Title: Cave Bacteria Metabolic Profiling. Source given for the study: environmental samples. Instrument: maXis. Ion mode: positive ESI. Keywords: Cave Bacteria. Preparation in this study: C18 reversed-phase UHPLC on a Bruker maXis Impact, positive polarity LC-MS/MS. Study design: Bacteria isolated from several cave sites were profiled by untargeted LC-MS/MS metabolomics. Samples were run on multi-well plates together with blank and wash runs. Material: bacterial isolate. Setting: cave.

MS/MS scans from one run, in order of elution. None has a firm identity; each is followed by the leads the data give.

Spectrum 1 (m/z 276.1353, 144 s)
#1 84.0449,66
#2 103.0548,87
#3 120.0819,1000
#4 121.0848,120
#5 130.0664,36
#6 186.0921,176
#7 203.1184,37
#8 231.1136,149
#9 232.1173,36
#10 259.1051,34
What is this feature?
[M+H]+ of C14H17N3O3; a weak lead is Cyclo(S-Phe-S-Gln), NC(=O)CCC1NC(=O)C(Cc2ccccc2)NC1=O or something close to it. Likely class: Carboxylic acids and derivatives. Estimated probability 0.66.
Peak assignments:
  84.0449 = C4H6NO+
  103.0548 = C8H7+
  120.0819 = C8H10N+
  186.0921 = C12H12NO+ (loss of C2H6N2O2)
  231.1136 = C13H15N2O2+ (loss of CH3NO)
Ranked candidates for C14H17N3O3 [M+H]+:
  0.66 Cyclo(S-Phe-S-Gln), NC(=O)CCC1NC(=O)C(Cc2ccccc2)NC1=O
  0.34 something else

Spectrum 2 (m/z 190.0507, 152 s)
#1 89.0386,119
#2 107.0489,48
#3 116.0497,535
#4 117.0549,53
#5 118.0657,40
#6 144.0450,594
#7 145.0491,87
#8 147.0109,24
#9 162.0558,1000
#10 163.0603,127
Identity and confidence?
Likely Kynurenic acid, O=C(O)c1cc(=O)c2ccccc2[nH]1 (C10H7NO3, [M+H]+). Likely class: Quinolines and derivatives. Estimated probability 0.77.
Peak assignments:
  89.0386 = C7H5+
  107.0489 = C7H7O+ (loss of C3HNO2)
  116.0497 = C8H6N+ (loss of C2H2O3)
  144.0450 = C9H6NO+ (loss of CH2O2)
  162.0558 = C9H8NO2+ (loss of CO)
Ranked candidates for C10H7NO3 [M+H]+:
  0.77 Kynurenic acid, O=C(O)c1cc(=O)c2ccccc2[nH]1
  0.05 8-hydroxy-2-quinolinecarboxylic acid, O=C(O)c1ccc2cccc(O)c2n1
  0.18 something else

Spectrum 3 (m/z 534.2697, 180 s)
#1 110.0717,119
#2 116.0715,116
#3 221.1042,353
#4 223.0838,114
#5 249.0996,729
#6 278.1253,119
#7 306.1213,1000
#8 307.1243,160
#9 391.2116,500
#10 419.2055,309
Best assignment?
Likely formula C24H35N7O7 ([M+H]+, ion C24H36N7O7+). Likely class: Polypeptides. Estimated probability 0.78.
Peak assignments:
  110.0717 = C5H8N3+
  116.0715 = C5H10NO2+
  306.1213 = C13H16N5O4+
Ranked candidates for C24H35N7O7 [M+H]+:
  0.08 CC(C)CC(NC(=O)CNC(=O)C(Cc1cnc[nH]1)NC(=O)C1CCC(=O)N1)C(=O)N1CCCC1C(=O)O (in silico)
  0.05 CCC(C)C(NC(=O)CNC(=O)C(Cc1cnc[nH]1)NC(=O)C1CCC(=O)N1)C(=O)N1CCCC1C(=O)O (in silico)
  0.87 something else

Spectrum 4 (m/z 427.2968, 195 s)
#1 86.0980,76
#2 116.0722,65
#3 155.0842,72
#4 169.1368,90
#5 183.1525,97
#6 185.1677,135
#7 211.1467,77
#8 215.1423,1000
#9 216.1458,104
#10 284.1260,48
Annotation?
Low-mass fragments fit 116.0722 C5H10NO2+, 86.0980 C5H12N+. No confident formula. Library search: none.

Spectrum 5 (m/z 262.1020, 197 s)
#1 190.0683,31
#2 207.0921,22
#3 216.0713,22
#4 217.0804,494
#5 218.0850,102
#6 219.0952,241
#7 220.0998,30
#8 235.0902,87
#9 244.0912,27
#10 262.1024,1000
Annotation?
Precursor loses HCN to 235.0902, HNCO to 219.0952, CH3NO to 217.0804. Candidate ion formulas, none certain: C13H16N3OS+, score 0.27; C15H17ClNO+, score 0.10. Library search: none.

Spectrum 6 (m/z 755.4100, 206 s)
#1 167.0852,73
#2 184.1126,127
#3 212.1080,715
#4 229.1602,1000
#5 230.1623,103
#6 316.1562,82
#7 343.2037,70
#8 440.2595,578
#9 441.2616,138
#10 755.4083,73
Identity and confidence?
Candidate ion formulas, none certain: C41H59N2O11+, score 0.10. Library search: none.

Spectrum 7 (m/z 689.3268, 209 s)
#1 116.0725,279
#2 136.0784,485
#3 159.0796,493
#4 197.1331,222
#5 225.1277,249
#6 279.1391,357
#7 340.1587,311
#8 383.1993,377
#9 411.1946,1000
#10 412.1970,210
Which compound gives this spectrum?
Low-mass fragments fit 116.0725 C5H10NO2+. No confident formula. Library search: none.

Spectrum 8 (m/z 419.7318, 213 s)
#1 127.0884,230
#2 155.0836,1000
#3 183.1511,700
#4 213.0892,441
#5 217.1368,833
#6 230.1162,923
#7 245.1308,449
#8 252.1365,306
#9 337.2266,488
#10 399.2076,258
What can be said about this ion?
Low-mass fragments fit 127.0884 C6H11N2O+. No confident formula. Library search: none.

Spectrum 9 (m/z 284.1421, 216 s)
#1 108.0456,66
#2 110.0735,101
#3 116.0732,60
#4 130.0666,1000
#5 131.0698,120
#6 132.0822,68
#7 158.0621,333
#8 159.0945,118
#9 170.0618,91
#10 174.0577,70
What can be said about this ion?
[M+H]+ of C16H17N3O2; a weak lead is cyclo(L-Trp-L-Pro), O=C1NC(Cc2c[nH]c3ccccc23)C(=O)N2CCCC12 or something close to it. Estimated probability 0.57.
Peak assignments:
  108.0456 = C6H6NO+
  130.0666 = C9H8N+
  132.0822 = C9H10N+
  170.0618 = C11H8NO+
Ranked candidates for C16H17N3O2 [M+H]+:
  0.57 cyclo(L-Trp-L-Pro), O=C1NC(Cc2c[nH]c3ccccc23)C(=O)N2CCCC12
  0.43 something else

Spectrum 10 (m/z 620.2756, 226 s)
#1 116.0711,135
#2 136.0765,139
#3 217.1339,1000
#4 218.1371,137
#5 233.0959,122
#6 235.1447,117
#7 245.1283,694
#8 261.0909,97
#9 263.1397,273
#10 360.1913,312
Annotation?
Likely formula C29H41N5O8S ([M+H]+, ion C29H42N5O8S+). Likely class: Polypeptides. Estimated probability 0.84.
Peak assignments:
  116.0711 = C5H10NO2+
  136.0765 = C8H10NO+
  217.1339 = C13H17N2O+
  235.1447 = C13H19N2O2+
  245.1283 = C14H17N2O2+
Ranked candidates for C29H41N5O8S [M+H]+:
  0.21 CSCCC(NC(=O)C(N)CCC(=O)O)C(=O)N1CCCC1C(=O)NC(Cc1ccccc1)C(=O)N1CCCC1C(=O)O (in silico)
  0.79 something else

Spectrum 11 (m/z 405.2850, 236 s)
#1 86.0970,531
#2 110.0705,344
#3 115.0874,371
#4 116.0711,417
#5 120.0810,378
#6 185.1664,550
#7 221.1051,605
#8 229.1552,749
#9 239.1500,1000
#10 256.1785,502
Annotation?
Best ion formula, uncertain: C20H38N4NaO3+. Another ion of the same compound would help confirm this. Estimated probability 0.56.
Peak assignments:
  86.0970 = C5H12N+
  115.0874 = C5H11N2O+
  116.0711 = C5H10NO2+
  120.0810 = C8H10N+
  185.1664 = C10H21N2O+
  256.1785 = C14H23N3Na+

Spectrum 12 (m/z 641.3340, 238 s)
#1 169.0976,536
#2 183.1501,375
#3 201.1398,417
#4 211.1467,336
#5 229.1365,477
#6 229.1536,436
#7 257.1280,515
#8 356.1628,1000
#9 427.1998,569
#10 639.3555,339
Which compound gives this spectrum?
No confident formula. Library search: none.

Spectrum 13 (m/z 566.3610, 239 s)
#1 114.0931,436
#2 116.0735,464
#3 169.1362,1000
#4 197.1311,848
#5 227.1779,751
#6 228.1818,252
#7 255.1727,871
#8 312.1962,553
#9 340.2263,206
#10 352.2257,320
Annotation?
Likely formula C28H47N5O7 ([M+H]+, ion C28H48N5O7+). Estimated probability 0.85.
Peak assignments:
  114.0931 = C6H12NO+
  197.1311 = C15H17+
  312.1962 = C20H26NO2+
  352.2257 = C18H30N3O4+

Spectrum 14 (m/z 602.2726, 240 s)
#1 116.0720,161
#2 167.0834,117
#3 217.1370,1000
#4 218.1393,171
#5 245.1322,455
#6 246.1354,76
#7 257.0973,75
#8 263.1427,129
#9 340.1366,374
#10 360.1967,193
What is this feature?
Low-mass fragments fit 116.0720 C5H10NO2+. Candidate ion formulas, none certain: C28H45NO11P+, score 0.12. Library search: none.

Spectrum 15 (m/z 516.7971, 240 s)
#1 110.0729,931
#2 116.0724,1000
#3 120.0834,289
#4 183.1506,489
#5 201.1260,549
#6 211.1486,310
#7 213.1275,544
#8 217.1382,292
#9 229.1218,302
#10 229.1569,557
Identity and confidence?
Low-mass fragments fit 116.0724 C5H10NO2+. No confident formula. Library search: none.

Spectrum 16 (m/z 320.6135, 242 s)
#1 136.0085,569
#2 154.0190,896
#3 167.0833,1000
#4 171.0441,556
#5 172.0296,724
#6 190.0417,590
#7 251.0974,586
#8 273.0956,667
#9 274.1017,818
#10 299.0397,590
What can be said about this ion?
No confident formula. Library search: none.

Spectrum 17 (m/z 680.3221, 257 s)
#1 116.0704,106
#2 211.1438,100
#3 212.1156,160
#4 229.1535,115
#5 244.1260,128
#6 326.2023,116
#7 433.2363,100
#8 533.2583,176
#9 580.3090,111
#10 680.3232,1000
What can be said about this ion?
Low-mass fragments fit 116.0704 C5H10NO2+. No confident formula. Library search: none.

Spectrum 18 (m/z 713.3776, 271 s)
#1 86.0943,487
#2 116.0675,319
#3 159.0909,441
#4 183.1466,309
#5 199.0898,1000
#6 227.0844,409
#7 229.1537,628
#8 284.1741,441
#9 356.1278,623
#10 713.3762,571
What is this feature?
No confident formula. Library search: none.

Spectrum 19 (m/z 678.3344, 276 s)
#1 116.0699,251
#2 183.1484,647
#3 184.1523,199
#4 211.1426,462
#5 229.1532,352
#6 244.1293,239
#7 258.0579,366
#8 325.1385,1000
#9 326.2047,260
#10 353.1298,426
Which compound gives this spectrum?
Low-mass fragments fit 116.0699 C5H10NO2+. No confident formula. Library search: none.

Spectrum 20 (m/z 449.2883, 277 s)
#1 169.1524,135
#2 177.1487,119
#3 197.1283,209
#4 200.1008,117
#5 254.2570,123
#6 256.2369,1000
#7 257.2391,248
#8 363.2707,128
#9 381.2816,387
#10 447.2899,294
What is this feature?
No confident formula. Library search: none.

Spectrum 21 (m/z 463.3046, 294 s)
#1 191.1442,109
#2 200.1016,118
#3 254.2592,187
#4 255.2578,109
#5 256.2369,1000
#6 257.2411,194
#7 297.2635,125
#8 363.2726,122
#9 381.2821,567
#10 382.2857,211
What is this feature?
No confident formula. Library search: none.

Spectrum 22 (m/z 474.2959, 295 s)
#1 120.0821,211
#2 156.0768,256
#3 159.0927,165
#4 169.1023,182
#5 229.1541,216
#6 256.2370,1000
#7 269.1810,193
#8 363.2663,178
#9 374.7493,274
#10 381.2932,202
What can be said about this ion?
Candidate ion formulas, none certain: C26H40N3O5+, score 0.09. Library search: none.

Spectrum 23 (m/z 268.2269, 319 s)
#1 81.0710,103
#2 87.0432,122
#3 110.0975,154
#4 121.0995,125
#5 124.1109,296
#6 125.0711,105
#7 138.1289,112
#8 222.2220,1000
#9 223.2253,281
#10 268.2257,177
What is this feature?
Best ion formula, uncertain: C16H30NO2+. Estimated probability 0.88.
Peak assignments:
  81.0710 = C6H9+
  87.0432 = C4H7O2+
  110.0975 = C7H12N+
  121.0995 = C9H13+
  124.1109 = C8H14N+
  138.1289 = C9H16N+
  222.2220 = C15H28N+ (loss of CH2O2)
  268.2257 = precursor

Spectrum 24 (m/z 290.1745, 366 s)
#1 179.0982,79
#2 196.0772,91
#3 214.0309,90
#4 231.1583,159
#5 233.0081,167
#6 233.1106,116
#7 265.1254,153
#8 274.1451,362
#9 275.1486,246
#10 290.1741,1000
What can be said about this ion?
Best ion formula, uncertain: C17H24NO3+. A better scan would help confirm this.

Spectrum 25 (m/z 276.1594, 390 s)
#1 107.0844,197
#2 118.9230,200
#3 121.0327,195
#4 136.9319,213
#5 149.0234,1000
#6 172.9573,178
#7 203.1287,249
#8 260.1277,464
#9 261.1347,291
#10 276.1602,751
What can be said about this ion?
Likely formula C16H21NO3 ([M+H]+, ion C16H22NO3+). Estimated probability 0.81.
Peak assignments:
  107.0844 = C8H11+
  149.0234 = C8H5O3+
  260.1277 = C15H18NO3+ (loss of CH4)
  276.1602 = precursor
Ranked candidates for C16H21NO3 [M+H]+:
  0.48 Methylenedioxypyrovalerone, CCCC(C(=O)c1ccc2c(c1)OCO2)N1CCCC1
  0.03 1-(1,3-benzodioxol-4-yl)-2-pyrrolidin-1-ylpentan-1-one, CCCC(C(=O)c1cccc2c1OCO2)N1CCCC1
  0.49 something else

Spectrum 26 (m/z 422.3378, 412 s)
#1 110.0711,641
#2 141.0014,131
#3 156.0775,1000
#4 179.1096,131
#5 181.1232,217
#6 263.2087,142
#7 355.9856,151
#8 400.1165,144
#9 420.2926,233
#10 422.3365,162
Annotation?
[M+H]+ of C24H43N3O3; a weak lead is 3-(1H-imidazol-5-yl)-2-(octadecanoylamino)propanoic acid, CCCCCCCCCCCCCCCCCC(=O)NC(Cc1cnc[nH]1)C(=O)O or something close to it. Some main peaks are unassigned, so the spectrum may be mixed.

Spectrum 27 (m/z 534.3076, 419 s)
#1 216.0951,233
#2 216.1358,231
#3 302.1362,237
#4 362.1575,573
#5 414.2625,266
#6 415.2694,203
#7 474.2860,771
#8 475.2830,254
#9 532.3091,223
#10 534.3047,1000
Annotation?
Precursor loses C2H4O2 to 474.2860. No confident formula. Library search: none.

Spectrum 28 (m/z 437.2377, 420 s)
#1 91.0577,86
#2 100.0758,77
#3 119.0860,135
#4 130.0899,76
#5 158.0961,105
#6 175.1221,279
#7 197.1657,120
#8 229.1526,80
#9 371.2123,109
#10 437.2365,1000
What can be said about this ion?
No confident formula. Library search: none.

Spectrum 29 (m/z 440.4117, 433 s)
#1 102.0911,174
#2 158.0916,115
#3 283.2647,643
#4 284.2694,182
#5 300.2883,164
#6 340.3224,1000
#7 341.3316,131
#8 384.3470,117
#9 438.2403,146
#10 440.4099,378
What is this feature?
Precursor loses C4H8 to 384.3470. Candidate ion formulas, none certain: C27H54NO3+, score 0.52. Top candidate: [M+H]+ of C27H53NO3. If C27H54NO3+: assigned ions: 384.3470 C23H46NO3+, 340.3224 C21H42NO2+, 300.2883 C18H38NO2+, 283.2647 C18H35O2+, 102.0911 C5H12NO+. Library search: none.

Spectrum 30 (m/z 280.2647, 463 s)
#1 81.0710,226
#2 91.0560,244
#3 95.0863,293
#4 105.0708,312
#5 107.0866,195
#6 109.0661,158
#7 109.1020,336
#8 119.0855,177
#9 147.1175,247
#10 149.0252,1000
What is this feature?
Best ion formula, uncertain: C18H34NO+. Estimated probability 0.69.
Peak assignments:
  81.0710 = C6H9+
  91.0560 = C7H7+
  95.0863 = C7H11+
  105.0708 = C8H9+
  107.0866 = C8H11+
  109.0661 = C7H9O+
  109.1020 = C8H13+
  119.0855 = C9H11+
  147.1175 = C11H15+
